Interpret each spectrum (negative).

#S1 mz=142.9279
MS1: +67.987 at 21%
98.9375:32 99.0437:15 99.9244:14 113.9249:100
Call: Reads as inorganic or metal-containing ion. Observed at 1393 s. Energy setting: 21.5.

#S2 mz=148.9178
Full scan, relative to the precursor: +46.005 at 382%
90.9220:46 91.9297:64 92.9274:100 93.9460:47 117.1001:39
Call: Reads as inorganic or metal-containing ion. Observed at 1393 s. Energy setting: 21.5.

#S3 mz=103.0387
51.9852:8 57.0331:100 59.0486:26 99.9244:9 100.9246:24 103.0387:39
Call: Mass differences fit CO2 to 59.0486, CH2O2 to 57.0331. No confident formula. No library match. Observed at 1394 s. Energy setting: 21.5.

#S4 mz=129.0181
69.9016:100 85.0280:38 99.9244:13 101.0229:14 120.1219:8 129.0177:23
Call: Reads as inorganic or metal-containing ion. A better scan would help confirm this. The spectrum may be mixed. Observed at 1394 s. Energy setting: 21.5.

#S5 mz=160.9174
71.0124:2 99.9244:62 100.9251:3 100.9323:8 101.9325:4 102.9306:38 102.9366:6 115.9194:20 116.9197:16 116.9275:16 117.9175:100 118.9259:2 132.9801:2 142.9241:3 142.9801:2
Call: Reads as inorganic or metal-containing ion. The spectrum may be mixed. Observed at 1394 s. Energy setting: 21.5.

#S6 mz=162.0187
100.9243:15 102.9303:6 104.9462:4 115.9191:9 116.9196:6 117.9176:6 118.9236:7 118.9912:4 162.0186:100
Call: Reads as inorganic or metal-containing ion. The spectrum may be mixed. Observed at 1394 s. Energy setting: 21.5.

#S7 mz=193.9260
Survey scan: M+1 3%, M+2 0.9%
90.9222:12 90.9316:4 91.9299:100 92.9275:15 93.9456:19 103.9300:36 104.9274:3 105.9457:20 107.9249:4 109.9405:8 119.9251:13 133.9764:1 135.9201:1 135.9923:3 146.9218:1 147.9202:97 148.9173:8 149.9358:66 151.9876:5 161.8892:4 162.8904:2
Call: Reads as inorganic or metal-containing ion. Observed at 1395 s. Energy setting: 21.5.

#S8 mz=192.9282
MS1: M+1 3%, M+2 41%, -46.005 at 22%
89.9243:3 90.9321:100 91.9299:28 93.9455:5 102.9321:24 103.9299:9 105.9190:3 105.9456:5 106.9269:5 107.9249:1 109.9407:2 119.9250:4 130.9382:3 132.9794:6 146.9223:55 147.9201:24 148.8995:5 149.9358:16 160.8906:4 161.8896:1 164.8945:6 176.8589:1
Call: Reads as inorganic or metal-containing ion. Observed at 1395 s. Energy setting: 21.5.

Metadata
Species: Solanum lycopersicum
Mass spectrometer: Thermo Q Exactive Plus Orbitrap
Strain: Moneymaker
Material: roots
Treatment: hypoxia (48 h waterlogging)
Method: C30 reversed phase, negative mode
Extract: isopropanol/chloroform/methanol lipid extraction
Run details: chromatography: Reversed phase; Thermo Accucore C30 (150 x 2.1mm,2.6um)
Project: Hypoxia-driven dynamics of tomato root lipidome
